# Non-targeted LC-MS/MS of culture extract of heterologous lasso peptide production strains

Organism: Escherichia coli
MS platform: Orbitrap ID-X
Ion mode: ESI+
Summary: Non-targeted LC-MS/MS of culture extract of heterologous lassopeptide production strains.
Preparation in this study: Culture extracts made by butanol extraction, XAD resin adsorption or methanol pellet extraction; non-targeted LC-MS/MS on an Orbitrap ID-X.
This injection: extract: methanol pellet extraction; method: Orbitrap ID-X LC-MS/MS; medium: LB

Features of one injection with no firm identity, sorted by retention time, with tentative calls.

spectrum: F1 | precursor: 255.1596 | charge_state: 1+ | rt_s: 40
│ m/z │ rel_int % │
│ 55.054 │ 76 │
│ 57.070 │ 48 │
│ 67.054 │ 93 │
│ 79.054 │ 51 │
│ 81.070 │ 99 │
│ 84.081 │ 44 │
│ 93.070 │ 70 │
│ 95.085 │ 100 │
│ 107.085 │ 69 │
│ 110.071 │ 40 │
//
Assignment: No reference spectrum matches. No formula scored well. Small ions: 110.071 C5H8N3+, 107.085 C8H11+, 95.085 C7H11+, 93.070 C7H9+, 84.081 C5H10N+, 81.070 C6H9+, 79.054 C6H7+, 67.054 C5H7+, 57.070 C4H9+, 55.054 C4H7+. Often a marker: 110.071 (histidine immonium), 84.081 (lysine or pipecolate immonium); isomers are possible.

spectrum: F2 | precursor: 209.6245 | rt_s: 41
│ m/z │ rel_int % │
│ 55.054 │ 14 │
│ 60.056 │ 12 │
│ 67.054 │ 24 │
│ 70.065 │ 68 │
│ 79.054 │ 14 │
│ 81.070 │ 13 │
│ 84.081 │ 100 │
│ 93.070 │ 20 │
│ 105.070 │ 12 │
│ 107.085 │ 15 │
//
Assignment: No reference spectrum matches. No formula scored well.

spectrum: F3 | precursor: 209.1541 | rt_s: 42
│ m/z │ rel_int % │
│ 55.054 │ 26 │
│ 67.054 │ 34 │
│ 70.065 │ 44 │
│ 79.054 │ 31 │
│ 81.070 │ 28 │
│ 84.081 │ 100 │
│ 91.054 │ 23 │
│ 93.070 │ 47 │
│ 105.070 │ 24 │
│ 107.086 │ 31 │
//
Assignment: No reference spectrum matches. No formula scored well. Small ions: 107.086 C8H11+, 105.070 C8H9+, 93.070 C7H9+, 91.054 C7H7+, 81.070 C6H9+, 79.054 C6H7+, 67.054 C5H7+, 55.054 C4H7+. Often a marker: 91.054 (benzyl or tropylium); isomers are possible.
